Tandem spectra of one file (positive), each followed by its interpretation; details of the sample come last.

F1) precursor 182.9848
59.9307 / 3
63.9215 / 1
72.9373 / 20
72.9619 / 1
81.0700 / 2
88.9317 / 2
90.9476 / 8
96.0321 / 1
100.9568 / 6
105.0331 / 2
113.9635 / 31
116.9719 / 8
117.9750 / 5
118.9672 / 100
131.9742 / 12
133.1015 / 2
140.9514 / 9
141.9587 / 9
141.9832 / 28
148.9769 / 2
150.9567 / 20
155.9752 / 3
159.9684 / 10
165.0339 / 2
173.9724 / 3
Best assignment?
Likely inorganic or metal-containing ion. Retention time: 436 s.

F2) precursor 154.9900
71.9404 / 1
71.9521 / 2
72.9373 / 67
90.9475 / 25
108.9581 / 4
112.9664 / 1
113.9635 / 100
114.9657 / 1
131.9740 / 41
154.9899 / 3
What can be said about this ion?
Likely inorganic or metal-containing ion. Retention time: 442 s.

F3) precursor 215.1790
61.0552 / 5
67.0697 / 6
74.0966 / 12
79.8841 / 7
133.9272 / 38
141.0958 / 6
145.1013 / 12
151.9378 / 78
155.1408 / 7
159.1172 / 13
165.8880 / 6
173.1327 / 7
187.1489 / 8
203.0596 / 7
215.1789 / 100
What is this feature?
Composition C16H23+; not identified further. A better scan would help confirm this. Retention time: 434 s.

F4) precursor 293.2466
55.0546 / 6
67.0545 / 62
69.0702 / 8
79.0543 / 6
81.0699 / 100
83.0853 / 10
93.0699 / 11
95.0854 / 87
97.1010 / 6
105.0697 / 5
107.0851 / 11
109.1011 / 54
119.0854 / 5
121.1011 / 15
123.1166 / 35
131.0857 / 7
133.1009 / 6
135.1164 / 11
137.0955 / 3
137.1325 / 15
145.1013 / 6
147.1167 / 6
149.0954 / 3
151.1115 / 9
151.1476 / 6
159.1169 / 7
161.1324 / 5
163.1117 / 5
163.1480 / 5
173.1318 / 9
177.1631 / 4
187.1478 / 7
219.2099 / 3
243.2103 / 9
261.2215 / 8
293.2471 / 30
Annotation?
A weak lead: FA 18:3 methyl ester, C19H32O2, [M+H]+. Retention time: 428 s.
Assigned peaks: 293.2471 C19H33O2+ (precursor); 261.2215 C18H29O+; 243.2103 C18H27+; 177.1631 C13H21+; 163.1480 C12H19+; 163.1117 C11H15O+; 161.1324 C12H17+; 159.1169 C12H15+; 151.1476 C11H19+; 151.1115 C10H15O+; 147.1167 C11H15+; 145.1013 C11H13+; 137.1325 C10H17+; 135.1164 C10H15+; 133.1009 C10H13+; 131.0857 C10H11+; 123.1166 C9H15+; 121.1011 C9H13+; 119.0854 C9H11+; 109.1011 C8H13+; 107.0851 C8H11+; 105.0697 C8H9+; 97.1010 C7H13+; 95.0854 C7H11+; 93.0699 C7H9+; 83.0853 C6H11+; 81.0699 C6H9+; 79.0543 C6H7+; 69.0702 C5H9+; 67.0545 C5H7+; 55.0546 C4H7+

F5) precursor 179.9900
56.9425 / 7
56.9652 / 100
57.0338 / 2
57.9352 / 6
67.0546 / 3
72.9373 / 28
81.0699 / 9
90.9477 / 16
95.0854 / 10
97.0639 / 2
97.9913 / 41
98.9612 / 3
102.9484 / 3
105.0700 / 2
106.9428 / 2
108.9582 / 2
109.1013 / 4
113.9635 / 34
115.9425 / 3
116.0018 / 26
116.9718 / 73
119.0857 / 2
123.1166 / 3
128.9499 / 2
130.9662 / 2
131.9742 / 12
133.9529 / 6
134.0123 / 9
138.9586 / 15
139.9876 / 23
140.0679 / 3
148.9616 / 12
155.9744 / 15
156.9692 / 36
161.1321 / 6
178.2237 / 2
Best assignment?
Likely inorganic or metal-containing ion. Retention time: 425 s.

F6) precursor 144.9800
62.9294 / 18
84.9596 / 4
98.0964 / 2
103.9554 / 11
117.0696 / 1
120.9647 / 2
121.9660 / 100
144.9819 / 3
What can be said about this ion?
Likely inorganic or metal-containing ion. A better scan would help confirm this. Retention time: 445 s.

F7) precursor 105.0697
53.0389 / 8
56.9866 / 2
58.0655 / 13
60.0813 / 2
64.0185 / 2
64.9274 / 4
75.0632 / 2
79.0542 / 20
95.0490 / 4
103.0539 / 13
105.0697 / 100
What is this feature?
Composition C8H9+; not identified further. Retention time: 435 s.

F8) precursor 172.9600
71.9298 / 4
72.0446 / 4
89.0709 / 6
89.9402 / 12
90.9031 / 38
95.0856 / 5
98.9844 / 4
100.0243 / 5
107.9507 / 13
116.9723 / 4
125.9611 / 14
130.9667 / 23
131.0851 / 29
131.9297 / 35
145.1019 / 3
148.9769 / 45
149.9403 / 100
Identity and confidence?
Likely inorganic or metal-containing ion. Retention time: 429 s.

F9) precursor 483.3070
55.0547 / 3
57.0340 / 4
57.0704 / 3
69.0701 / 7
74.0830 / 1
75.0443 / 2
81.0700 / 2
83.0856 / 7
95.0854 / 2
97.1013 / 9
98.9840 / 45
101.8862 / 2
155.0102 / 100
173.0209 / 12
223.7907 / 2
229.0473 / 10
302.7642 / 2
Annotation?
A weak lead: LPG O-17:1, C23H47O8P, [M+H]+. Retention time: 421 s.
Assigned peaks: 229.0473 C6H14O7P+; 173.0209 C3H10O6P+; 155.0102 C3H8O5P+; 98.9840 H4O4P+; 97.1013 C7H13+; 83.0856 C6H11+; 69.0701 C5H9+

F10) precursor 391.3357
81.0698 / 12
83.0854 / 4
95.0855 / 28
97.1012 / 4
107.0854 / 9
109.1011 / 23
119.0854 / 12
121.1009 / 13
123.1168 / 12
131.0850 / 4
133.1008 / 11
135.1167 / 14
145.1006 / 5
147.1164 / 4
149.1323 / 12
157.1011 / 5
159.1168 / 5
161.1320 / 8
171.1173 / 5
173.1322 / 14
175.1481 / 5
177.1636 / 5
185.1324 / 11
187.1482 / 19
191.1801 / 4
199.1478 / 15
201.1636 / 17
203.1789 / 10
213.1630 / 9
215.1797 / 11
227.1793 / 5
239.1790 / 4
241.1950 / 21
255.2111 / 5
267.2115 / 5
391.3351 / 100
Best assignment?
Tentative composition C29H43+. Retention time: 422 s.
Assigned peaks: 391.3351 C29H43+ (precursor); 255.2111 C19H27+; 241.1950 C18H25+; 239.1790 C18H23+; 227.1793 C17H23+; 215.1797 C16H23+; 213.1630 C16H21+; 203.1789 C15H23+; 201.1636 C15H21+; 199.1478 C15H19+; 191.1801 C14H23+; 187.1482 C14H19+; 185.1324 C14H17+; 177.1636 C13H21+; 175.1481 C13H19+; 173.1322 C13H17+; 171.1173 C13H15+; 161.1320 C12H17+; 159.1168 C12H15+; 157.1011 C12H13+; 149.1323 C11H17+; 147.1164 C11H15+; 145.1006 C11H13+; 135.1167 C10H15+; 133.1008 C10H13+; 131.0850 C10H11+; 123.1168 C9H15+; 121.1009 C9H13+; 119.0854 C9H11+; 109.1011 C8H13+; 107.0854 C8H11+; 97.1012 C7H13+; 95.0855 C7H11+; 83.0854 C6H11+; 81.0698 C6H9+

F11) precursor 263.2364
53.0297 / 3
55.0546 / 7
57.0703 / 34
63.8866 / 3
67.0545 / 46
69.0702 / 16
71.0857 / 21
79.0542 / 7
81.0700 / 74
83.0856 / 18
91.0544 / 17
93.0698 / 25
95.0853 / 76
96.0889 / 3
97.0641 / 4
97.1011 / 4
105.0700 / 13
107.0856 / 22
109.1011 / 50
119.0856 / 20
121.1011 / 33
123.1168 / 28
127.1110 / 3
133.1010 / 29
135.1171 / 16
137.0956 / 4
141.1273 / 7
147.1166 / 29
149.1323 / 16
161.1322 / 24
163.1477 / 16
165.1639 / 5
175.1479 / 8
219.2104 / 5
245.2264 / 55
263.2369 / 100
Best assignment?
Composition C18H31O+; not identified further. Class: Fatty Acyls. Retention time: 428 s.
Assigned peaks: 263.2369 C18H31O+ (precursor); 245.2264 C18H29+; 219.2104 C16H27+; 175.1479 C13H19+; 165.1639 C12H21+; 163.1477 C12H19+; 161.1322 C12H17+; 149.1323 C11H17+; 147.1166 C11H15+; 141.1273 C9H17O+; 137.0956 C9H13O+; 135.1171 C10H15+; 133.1010 C10H13+; 127.1110 C8H15O+; 123.1168 C9H15+; 121.1011 C9H13+; 119.0856 C9H11+; 109.1011 C8H13+; 107.0856 C8H11+; 105.0700 C8H9+; 97.1011 C7H13+; 97.0641 C6H9O+; 95.0853 C7H11+; 93.0698 C7H9+; 91.0544 C7H7+; 83.0856 C6H11+; 81.0700 C6H9+; 79.0542 C6H7+; 71.0857 C5H11+; 69.0702 C5H9+; 67.0545 C5H7+; 57.0703 C4H9+; 55.0546 C4H7+

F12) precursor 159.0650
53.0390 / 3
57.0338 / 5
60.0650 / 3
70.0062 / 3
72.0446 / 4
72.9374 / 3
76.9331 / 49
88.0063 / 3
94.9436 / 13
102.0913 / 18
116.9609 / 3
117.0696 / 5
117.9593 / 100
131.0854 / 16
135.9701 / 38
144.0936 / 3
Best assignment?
Likely inorganic or metal-containing ion. A better scan would help confirm this. Retention time: 439 s.

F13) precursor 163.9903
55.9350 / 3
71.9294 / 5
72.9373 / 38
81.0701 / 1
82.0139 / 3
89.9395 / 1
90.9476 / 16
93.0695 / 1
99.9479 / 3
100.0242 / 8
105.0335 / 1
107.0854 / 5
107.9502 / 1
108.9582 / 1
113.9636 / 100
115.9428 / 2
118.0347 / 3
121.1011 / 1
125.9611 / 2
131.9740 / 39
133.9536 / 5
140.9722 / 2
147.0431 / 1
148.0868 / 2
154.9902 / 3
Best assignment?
Likely inorganic or metal-containing ion. Retention time: 444 s.

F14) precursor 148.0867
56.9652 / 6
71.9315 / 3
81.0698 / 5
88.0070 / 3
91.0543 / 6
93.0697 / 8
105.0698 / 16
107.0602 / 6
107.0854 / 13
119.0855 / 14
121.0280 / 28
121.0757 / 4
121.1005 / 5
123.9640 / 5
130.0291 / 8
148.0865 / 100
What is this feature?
C8H10N3+; most likely C8H9N3 as [M+H]+. No structure assigned. Retention time: 443 s.

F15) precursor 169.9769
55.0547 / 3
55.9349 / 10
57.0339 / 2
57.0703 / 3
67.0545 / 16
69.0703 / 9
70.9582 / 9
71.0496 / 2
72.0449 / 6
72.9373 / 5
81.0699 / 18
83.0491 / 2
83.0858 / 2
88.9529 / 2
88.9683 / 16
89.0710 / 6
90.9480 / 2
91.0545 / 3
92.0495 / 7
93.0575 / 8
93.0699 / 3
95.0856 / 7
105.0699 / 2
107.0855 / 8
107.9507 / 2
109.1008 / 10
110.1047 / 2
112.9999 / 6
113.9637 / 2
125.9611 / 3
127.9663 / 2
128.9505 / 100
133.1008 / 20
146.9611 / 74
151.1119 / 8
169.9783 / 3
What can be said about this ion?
Probably not a sample metabolite as such: iron adduct ion, FeC4H6N2O2+. Retention time: 430 s.

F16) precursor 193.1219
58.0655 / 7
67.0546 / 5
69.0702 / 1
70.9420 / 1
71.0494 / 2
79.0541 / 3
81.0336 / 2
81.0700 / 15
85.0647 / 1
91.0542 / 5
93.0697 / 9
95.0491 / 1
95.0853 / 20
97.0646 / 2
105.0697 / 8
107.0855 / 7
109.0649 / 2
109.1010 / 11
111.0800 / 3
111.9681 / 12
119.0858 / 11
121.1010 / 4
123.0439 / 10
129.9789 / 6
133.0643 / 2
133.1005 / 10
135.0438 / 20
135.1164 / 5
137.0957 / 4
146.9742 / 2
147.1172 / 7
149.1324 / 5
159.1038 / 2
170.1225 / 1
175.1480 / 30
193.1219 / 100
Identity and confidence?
Composition C12H17O2+; not identified further. Retention time: 430 s.
Assigned peaks: 193.1219 C12H17O2+ (precursor); 149.1324 C11H17+; 147.1172 C11H15+; 137.0957 C9H13O+; 135.1164 C10H15+; 135.0438 C8H7O2+; 133.1005 C10H13+; 133.0643 C9H9O+; 123.0439 C7H7O2+; 121.1010 C9H13+; 119.0858 C9H11+; 111.0800 C7H11O+; 109.1010 C8H13+; 109.0649 C7H9O+; 107.0855 C8H11+; 105.0697 C8H9+; 97.0646 C6H9O+; 95.0853 C7H11+; 95.0491 C6H7O+; 93.0697 C7H9+; 91.0542 C7H7+; 85.0647 C5H9O+; 81.0700 C6H9+; 81.0336 C5H5O+; 79.0541 C6H7+; 71.0494 C4H7O+; 69.0702 C5H9+; 67.0546 C5H7+

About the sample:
Sample origin: Mus musculus
Instrument: Q Exactive
Study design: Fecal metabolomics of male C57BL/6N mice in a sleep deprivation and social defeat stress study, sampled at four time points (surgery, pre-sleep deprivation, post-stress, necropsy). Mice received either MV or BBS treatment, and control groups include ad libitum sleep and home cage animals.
Sample: treatment: BBS (control); time: post stress; extract: methanol-water (1:1); latitude and longitude as deposited: 42.06 N, 87.67 W; sleep: sleep deprivation; method: C18 reverse phase, positive mode, Q Exactive; material: stool; strain: C57BL/6N
Study: ONR Primary - Stool
